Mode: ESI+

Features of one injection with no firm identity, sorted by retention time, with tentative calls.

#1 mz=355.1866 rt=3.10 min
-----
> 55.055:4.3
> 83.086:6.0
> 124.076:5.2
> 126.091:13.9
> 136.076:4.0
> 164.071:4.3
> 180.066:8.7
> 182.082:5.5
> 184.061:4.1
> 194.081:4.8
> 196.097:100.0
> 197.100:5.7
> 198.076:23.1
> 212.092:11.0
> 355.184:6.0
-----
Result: Best ion formula, uncertain: C20H28NaO4+. Another ion of the same compound would help confirm this. Much of the strong signal is not assigned to this ion.

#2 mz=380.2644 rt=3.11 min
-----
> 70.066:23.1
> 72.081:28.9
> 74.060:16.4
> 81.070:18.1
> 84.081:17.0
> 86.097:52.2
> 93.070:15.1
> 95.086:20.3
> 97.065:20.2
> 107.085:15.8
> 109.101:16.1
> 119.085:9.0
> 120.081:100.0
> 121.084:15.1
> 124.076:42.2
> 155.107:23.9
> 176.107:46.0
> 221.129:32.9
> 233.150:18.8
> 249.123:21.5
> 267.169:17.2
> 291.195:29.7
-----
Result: Best ion formula, uncertain: C18H38NO7+. This scan alone may not settle the call. Estimated probability 0.76.
Assigned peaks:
291.195 C18H27O3+
176.107 C11H14NO+
155.107 C9H15O2+
119.085 C9H11+
109.101 C8H13+
107.085 C8H11+
97.065 C6H9O+
95.086 C7H11+
93.070 C7H9+
81.070 C6H9+

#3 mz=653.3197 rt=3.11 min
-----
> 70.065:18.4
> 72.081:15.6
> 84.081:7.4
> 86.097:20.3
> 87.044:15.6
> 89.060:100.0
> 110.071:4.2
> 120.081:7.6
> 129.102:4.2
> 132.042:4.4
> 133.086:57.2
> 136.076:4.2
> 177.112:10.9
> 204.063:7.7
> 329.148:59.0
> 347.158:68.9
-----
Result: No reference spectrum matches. Formula: undetermined. Fragments with one fitting formula: 133.086 C6H13O3+, 120.081 C8H10N+, 89.060 C4H9O2+, 87.044 C4H7O2+, 86.097 C5H12N+, 84.081 C5H10N+, 72.081 C4H10N+, 70.065 C4H8N+.

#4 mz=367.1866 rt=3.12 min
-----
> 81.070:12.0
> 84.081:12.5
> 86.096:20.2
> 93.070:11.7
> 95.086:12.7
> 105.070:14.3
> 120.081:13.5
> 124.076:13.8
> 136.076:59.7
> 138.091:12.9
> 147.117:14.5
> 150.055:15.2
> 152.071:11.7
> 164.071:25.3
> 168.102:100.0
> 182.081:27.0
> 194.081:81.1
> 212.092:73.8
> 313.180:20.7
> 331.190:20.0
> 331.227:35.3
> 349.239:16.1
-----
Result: Best ion formula, uncertain: C18H27N2O6+. Another ion of the same compound would help confirm this. Estimated probability 0.66.
Assigned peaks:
212.092 C10H14NO4+
194.081 C10H12NO3+
182.081 C9H12NO3+
168.102 C9H14NO2+
164.071 C9H10NO2+
152.071 C8H10NO2+
150.055 C8H8NO2+
147.117 C11H15+
138.091 C8H12NO+
136.076 C8H10NO+
124.076 C7H10NO+
120.081 C8H10N+
105.070 C8H9+
95.086 C7H11+
93.070 C7H9+
86.096 C5H12N+
84.081 C5H10N+
81.070 C6H9+

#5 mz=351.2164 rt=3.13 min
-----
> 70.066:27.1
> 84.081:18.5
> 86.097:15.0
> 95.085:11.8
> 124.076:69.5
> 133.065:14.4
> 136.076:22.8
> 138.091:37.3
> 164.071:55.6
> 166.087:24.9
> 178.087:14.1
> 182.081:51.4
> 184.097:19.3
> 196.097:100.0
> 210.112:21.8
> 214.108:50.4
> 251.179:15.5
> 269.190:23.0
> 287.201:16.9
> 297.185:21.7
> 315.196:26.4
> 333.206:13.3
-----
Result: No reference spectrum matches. Formula: undetermined. Mass differences fit H2O to 333.206, 2 H2O to 315.196, 3 H2O to 297.185, CH2O2 + H2O to 287.201. Fragments with one fitting formula: 138.091 C8H12NO+, 124.076 C7H10NO+, 95.085 C7H11+, 86.097 C5H12N+, 84.081 C5H10N+, 70.066 C4H8N+.

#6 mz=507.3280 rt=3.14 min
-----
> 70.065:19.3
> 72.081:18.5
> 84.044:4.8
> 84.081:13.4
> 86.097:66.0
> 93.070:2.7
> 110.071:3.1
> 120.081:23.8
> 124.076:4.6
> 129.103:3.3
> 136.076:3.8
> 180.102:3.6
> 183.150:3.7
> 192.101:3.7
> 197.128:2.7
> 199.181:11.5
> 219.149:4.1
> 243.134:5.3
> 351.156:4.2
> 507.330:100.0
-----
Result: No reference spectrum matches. Formula candidates: C24H47N2O9+, score 0.33. Fragments with one fitting formula: 136.076 C8H10NO+, 124.076 C7H10NO+, 120.081 C8H10N+, 86.097 C5H12N+, 84.081 C5H10N+, 84.044 C4H6NO+, 72.081 C4H10N+, 70.065 C4H8N+.

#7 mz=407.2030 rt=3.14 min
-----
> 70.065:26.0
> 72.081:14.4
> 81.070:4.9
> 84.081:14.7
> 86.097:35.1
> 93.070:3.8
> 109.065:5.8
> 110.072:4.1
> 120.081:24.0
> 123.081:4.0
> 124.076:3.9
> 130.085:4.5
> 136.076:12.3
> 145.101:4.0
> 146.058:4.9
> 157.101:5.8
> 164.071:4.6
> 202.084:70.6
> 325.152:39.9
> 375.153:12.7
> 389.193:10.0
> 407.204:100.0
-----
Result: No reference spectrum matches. Formula candidates: C17H31N2O9+, score 0.52. Top candidate: [M+H]+ of C17H30N2O9. If C17H31N2O9+: assigned ions: 389.193 C17H29N2O8+, 164.071 C9H10NO2+, 157.101 C12H13+, 145.101 C11H13+, 136.076 C8H10NO+, 124.076 C7H10NO+, 123.081 C8H11O+, 120.081 C8H10N+, 109.065 C7H9O+, 93.070 C7H9+, 86.097 C5H12N+, 84.081 C5H10N+, 81.070 C6H9+, 72.081 C4H10N+, 70.065 C4H8N+. Mass differences fit H2O to 389.193.

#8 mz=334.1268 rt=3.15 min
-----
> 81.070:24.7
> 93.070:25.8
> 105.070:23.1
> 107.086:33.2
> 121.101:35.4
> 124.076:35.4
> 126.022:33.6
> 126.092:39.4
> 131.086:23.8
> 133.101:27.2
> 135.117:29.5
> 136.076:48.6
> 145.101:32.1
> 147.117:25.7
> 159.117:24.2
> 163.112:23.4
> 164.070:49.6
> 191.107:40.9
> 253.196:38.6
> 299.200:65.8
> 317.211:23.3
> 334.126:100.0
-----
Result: Ion formula C15H21NNaO6+; adduct and structure open. Another ion of the same compound would help confirm this. Estimated probability 0.95.
Assigned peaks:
334.126 C15H21NNaO6+ precursor
191.107 C12H15O2+
164.070 C9H10NO2+
163.112 C11H15O+
159.117 C12H15+
147.117 C11H15+
145.101 C11H13+
136.076 C8H10NO+
135.117 C10H15+
133.101 C10H13+
131.086 C10H11+
126.092 C7H12NO+
124.076 C7H10NO+
121.101 C9H13+
107.086 C8H11+
105.070 C8H9+
93.070 C7H9+
81.070 C6H9+

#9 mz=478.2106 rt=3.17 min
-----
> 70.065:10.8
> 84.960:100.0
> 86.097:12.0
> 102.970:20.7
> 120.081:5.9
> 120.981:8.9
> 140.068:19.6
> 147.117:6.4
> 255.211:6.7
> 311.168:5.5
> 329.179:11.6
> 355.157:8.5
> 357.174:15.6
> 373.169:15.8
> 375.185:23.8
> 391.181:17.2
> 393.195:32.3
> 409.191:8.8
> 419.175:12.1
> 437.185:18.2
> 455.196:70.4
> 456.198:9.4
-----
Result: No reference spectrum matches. Formula: undetermined. Fragments with one fitting formula: 147.117 C11H15+, 120.081 C8H10N+, 86.097 C5H12N+, 70.065 C4H8N+.

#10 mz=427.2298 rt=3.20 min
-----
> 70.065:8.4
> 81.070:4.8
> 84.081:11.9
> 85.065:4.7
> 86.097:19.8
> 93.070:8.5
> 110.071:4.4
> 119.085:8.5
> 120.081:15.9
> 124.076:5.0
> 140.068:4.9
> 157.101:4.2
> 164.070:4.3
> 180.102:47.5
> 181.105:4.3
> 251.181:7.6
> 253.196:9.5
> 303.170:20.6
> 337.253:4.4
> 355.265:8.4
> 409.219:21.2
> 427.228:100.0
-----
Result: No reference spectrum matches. Formula: undetermined. Mass differences fit H2O to 409.219. Fragments with one fitting formula: 157.101 C12H13+, 124.076 C7H10NO+, 120.081 C8H10N+, 119.085 C9H11+, 110.071 C5H8N3+, 93.070 C7H9+, 86.097 C5H12N+, 85.065 C5H9O+, 84.081 C5H10N+, 81.070 C6H9+, 70.065 C4H8N+.

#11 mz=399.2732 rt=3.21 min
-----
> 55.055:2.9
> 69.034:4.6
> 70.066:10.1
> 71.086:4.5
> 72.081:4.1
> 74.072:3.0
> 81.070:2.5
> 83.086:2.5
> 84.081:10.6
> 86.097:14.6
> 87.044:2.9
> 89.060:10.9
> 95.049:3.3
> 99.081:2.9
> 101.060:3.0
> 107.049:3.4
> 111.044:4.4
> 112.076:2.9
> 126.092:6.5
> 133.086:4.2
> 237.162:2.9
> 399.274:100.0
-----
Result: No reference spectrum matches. Formula: undetermined. Fragments with one fitting formula: 133.086 C6H13O3+, 126.092 C7H12NO+, 112.076 C6H10NO+, 111.044 C6H7O2+, 107.049 C7H7O+, 101.060 C5H9O2+, 99.081 C6H11O+, 95.049 C6H7O+, 89.060 C4H9O2+, 87.044 C4H7O2+, 86.097 C5H12N+, 84.081 C5H10N+, 83.086 C6H11+, 81.070 C6H9+, 74.072 C2H8N3+, 72.081 C4H10N+, 71.086 C5H11+, 70.066 C4H8N+, 69.034 C4H5O+, 55.055 C4H7+.

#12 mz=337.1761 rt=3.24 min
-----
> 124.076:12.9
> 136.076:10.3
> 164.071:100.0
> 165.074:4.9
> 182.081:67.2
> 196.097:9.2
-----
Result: Best ion formula, uncertain: C20H26NaO3+. Another ion of the same compound would help confirm this. Much of the strong signal is not assigned to this ion.

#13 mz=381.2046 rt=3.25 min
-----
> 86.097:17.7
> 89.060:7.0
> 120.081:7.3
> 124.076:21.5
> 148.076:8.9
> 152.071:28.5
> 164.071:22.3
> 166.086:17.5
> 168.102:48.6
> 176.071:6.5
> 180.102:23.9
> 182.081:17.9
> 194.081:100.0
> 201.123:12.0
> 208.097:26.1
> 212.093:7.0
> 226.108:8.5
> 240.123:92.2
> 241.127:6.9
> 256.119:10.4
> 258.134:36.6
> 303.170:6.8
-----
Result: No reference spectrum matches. Formula: undetermined. Fragments with one fitting formula: 152.071 C8H10NO2+, 124.076 C7H10NO+, 120.081 C8H10N+, 89.060 C4H9O2+, 86.097 C5H12N+.

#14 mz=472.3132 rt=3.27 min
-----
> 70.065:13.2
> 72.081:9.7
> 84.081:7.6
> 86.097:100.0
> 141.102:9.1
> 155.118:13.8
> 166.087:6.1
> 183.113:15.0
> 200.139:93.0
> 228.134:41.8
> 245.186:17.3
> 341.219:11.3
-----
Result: C22H42N5O6+; most likely C22H41N5O6 as [M+H]+. No structure assigned. Estimated probability 0.89.
Assigned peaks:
341.219 C16H29N4O4+
245.186 C12H25N2O3+
228.134 C10H18N3O3+
200.139 C9H18N3O2+
183.113 C9H15N2O2+
166.087 C9H12NO2+
155.118 C8H15N2O+
141.102 C7H13N2O+
86.097 C5H12N+
84.081 C5H10N+
72.081 C4H10N+
70.065 C4H8N+

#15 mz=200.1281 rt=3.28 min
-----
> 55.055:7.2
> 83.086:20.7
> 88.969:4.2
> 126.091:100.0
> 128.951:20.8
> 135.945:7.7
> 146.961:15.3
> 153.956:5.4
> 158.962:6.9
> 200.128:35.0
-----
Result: C10H18NO3+; most likely C10H17NO3 as [M+H]+. No structure assigned. Estimated probability 0.85.
Assigned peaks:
200.128 C10H18NO3+ precursor
126.091 C7H12NO+
83.086 C6H11+
55.055 C4H7+

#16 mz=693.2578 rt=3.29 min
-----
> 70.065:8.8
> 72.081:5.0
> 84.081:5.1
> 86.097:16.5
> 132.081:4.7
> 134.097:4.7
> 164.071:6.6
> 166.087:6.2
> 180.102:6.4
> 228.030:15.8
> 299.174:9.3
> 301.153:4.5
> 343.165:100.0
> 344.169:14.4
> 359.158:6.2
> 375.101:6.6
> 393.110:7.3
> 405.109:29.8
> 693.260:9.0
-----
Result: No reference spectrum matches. Formula: undetermined. Fragments with one fitting formula: 86.097 C5H12N+, 84.081 C5H10N+, 70.065 C4H8N+.

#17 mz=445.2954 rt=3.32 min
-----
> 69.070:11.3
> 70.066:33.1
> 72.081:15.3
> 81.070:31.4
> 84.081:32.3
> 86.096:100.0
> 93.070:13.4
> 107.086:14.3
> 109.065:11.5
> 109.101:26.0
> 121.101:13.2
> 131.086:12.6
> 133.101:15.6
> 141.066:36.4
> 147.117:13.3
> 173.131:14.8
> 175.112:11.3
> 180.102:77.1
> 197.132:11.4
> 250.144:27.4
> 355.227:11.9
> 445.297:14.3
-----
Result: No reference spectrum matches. Formula: undetermined. Fragments with one fitting formula: 147.117 C11H15+, 141.066 C6H9N2O2+, 133.101 C10H13+, 131.086 C10H11+, 121.101 C9H13+, 109.101 C8H13+, 109.065 C7H9O+, 107.086 C8H11+, 93.070 C7H9+, 86.096 C5H12N+, 84.081 C5H10N+, 81.070 C6H9+, 72.081 C4H10N+, 70.066 C4H8N+, 69.070 C5H9+.

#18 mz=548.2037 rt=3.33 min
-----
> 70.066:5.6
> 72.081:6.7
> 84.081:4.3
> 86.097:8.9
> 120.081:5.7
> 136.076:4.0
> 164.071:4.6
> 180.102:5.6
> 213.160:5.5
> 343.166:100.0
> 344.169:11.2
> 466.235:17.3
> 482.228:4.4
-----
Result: C29H30N3O8+; most likely C29H29N3O8 as [M+H]+. No structure assigned. This scan alone may not settle the call. Estimated probability 0.80.
Assigned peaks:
343.166 C19H23N2O4+
213.160 C11H21N2O2+
180.102 C10H14NO2+
164.071 C9H10NO2+
136.076 C8H10NO+
120.081 C8H10N+
86.097 C5H12N+
84.081 C5H10N+
72.081 C4H10N+
70.066 C4H8N+
Structure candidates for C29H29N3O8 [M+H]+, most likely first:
CC(=O)NC1Cc2cccc(c2)Oc2cc(ccc2O)CC(C(=O)O)NC(=O)C(Cc2ccc(O)cc2)NC1=O (19%)
CC(=O)NC1Cc2ccc(cc2)Oc2cc(ccc2O)CC(C(=O)O)N=C(O)C(Cc2ccc(O)cc2)N=C1O (14%)
other (67%)

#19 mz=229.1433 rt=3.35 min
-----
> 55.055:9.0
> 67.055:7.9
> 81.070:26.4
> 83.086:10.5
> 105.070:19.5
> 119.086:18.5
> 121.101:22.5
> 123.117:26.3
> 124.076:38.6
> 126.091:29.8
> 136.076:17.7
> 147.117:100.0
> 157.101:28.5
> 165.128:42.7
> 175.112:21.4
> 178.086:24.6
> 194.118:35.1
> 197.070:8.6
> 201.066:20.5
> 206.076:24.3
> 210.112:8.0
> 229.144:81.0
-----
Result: Ion formula C12H21O4+; adduct and structure open. This scan alone may not settle the call. Estimated probability 0.96.
Assigned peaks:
229.144 C12H21O4+ precursor
175.112 C12H15O+
165.128 C11H17O+
157.101 C12H13+
147.117 C11H15+
123.117 C9H15+
121.101 C9H13+
119.086 C9H11+
105.070 C8H9+
83.086 C6H11+
81.070 C6H9+
67.055 C5H7+
55.055 C4H7+

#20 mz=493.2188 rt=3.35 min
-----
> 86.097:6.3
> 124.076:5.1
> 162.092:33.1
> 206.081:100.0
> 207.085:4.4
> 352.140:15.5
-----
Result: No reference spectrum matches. Formula candidates: C24H33N2O9+, score 0.48; C25H37N2O4S2+, score 0.12. Fragments with one fitting formula: 124.076 C7H10NO+, 86.097 C5H12N+.

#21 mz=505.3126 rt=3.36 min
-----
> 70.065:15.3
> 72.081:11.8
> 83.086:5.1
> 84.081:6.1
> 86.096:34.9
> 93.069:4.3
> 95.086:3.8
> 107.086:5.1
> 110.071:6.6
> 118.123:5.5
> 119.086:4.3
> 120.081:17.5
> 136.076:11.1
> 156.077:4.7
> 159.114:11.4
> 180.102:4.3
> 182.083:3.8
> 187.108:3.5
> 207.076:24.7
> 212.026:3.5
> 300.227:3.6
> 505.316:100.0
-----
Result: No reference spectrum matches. Formula: undetermined. Fragments with one fitting formula: 156.077 C6H10N3O2+, 136.076 C8H10NO+, 120.081 C8H10N+, 119.086 C9H11+, 118.123 C6H16NO+, 110.071 C5H8N3+, 107.086 C8H11+, 95.086 C7H11+, 93.069 C7H9+, 86.096 C5H12N+, 84.081 C5H10N+, 83.086 C6H11+, 72.081 C4H10N+, 70.065 C4H8N+.

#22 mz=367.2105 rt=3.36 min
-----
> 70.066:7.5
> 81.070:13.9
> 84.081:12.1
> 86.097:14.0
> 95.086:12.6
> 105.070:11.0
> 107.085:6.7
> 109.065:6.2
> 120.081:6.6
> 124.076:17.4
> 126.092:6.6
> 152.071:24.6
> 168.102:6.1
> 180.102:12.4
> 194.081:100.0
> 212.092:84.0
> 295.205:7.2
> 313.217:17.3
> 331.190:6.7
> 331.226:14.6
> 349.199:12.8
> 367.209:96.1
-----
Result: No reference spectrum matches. Formula: undetermined. Mass differences fit H2O to 349.199. Fragments with one fitting formula: 152.071 C8H10NO2+, 126.092 C7H12NO+, 124.076 C7H10NO+, 120.081 C8H10N+, 109.065 C7H9O+, 107.085 C8H11+, 105.070 C8H9+, 95.086 C7H11+, 86.097 C5H12N+, 84.081 C5H10N+, 81.070 C6H9+, 70.066 C4H8N+.
